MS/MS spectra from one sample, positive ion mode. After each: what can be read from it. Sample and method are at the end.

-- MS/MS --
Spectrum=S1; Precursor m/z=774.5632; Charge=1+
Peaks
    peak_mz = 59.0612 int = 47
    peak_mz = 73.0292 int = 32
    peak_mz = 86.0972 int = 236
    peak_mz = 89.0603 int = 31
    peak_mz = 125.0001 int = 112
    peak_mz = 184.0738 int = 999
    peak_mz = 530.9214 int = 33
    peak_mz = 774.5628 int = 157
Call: Likely formula C42H80NO9P ([M+H]+, ion C42H81NO9P+). Class: Glycerophospholipids. Retention time: 9.8 min.
Annotated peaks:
- 774.5628: C42H81NO9P+ (precursor)
- 125.0001: C2H6O4P+
- 86.0972: C5H12N+

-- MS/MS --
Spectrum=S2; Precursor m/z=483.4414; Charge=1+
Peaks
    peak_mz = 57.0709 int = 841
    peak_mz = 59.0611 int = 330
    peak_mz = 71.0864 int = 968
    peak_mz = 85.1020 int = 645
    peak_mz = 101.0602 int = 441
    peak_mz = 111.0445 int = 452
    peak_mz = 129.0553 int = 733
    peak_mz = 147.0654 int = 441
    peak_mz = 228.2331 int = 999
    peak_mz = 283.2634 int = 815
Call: Likely formula C30H58O4 ([M+H]+, ion C30H59O4+). Retention time: 9.7 min.
Annotated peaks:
- 283.2634: C18H35O2+
- 147.0654: C6H11O4+
- 129.0553: C6H9O3+
- 111.0445: C6H7O2+
- 101.0602: C5H9O2+
- 85.1020: C6H13+
- 71.0864: C5H11+
- 57.0709: C4H9+
Ranked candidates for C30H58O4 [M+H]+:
- bis(10-methylundecyl) hexanedioate, CC(C)CCCCCCCCCOC(=O)CCCCC(=O)OCCCCCCCCCC(C)C: 0.12
- didodecyl hexanedioate, CCCCCCCCCCCCOC(=O)CCCCC(=O)OCCCCCCCCCCCC: 0.08
- bis(2-butyloctyl) hexanedioate, CCCCCCC(CCCC)COC(=O)CCCCC(=O)OCC(CCCC)CCCCCC: 0.04
- bis(2-ethyldecyl) hexanedioate, CCCCCCCCC(CC)COC(=O)CCCCC(=O)OCC(CC)CCCCCCCC: 0.03
- something else: 0.73

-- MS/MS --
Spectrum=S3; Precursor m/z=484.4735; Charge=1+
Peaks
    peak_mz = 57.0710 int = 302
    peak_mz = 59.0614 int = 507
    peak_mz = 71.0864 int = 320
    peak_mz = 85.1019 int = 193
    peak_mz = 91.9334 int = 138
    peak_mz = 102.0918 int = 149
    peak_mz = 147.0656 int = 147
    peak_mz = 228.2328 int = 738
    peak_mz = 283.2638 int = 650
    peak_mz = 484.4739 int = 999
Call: Tentative composition C30H62NO3+. Retention time: 9.8 min.
Annotated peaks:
- 484.4739: C30H62NO3+ (precursor)
- 283.2638: C18H35O2+
- 228.2328: C14H30NO+
- 85.1019: C6H13+
- 71.0864: C5H11+
- 57.0710: C4H9+

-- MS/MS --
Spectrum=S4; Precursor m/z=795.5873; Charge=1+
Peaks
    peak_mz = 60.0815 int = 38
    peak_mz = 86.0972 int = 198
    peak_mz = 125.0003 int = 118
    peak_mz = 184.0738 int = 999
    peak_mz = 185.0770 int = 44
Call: Likely the lipid PC 33:1;O2 (C41H80NO10P, [M+NH4]+). Retention time: 9.8 min.
Annotated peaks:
- 86.0972: C5H12N+

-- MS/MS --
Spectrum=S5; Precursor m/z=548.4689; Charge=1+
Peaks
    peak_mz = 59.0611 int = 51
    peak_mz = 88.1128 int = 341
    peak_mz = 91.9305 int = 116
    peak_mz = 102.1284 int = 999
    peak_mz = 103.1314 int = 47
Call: Low-mass fragments fit 102.1284 C6H16N+, 88.1128 C5H14N+, 59.0611 C2H7N2+. Formula candidates: C34H62NO4+, score 0.29. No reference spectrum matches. Retention time: 9.8 min.

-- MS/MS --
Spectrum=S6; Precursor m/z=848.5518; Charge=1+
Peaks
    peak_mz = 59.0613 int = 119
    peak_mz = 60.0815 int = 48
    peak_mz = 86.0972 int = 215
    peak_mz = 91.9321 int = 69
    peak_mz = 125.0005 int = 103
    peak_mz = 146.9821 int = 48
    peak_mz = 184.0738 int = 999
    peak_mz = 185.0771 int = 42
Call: Low-mass fragments fit 86.0972 C5H12N+, 59.0613 C2H7N2+. No formula scored well. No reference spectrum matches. Retention time: 9.8 min.

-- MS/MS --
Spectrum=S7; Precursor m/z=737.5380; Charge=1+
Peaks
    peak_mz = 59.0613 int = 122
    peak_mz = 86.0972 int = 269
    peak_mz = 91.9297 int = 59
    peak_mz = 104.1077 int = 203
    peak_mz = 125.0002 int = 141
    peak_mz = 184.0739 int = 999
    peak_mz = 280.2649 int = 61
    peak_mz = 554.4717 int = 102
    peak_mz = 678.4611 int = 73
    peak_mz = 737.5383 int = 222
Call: Low-mass fragments fit 104.1077 C5H14NO+, 86.0972 C5H12N+, 59.0613 C2H7N2+. No formula scored well. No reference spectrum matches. Retention time: 9.8 min.

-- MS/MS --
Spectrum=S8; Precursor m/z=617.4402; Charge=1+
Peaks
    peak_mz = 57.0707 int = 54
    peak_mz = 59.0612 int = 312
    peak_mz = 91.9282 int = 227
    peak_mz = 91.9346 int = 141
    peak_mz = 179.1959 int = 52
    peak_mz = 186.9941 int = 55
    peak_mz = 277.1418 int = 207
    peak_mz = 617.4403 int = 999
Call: Low-mass fragments fit 59.0612 C2H7N2+, 57.0707 C4H9+. No formula scored well. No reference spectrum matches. Retention time: 9.8 min.

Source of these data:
Organism or sample type: Homo sapiens
MS platform: Q-Exactive
Preparation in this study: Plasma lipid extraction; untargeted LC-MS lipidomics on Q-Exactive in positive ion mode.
Method: positive mode LC-MS, Q-Exactive
Material: plasma
Clinical group: normal control
Project: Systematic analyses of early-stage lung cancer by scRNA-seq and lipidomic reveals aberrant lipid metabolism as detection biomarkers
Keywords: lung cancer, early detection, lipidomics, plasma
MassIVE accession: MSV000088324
